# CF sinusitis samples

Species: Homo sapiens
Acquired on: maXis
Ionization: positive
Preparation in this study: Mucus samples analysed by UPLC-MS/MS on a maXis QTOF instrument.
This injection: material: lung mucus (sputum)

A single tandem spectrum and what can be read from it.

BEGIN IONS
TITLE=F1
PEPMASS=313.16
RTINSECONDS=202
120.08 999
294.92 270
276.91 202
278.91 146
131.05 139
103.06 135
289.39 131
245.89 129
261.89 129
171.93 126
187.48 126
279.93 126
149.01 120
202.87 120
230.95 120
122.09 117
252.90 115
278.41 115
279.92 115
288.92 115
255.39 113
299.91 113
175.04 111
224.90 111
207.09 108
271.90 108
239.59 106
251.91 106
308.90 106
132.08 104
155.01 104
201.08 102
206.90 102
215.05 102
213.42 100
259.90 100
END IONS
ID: Ion formula probably C18H21N2O3+. May be an in-source fragment.
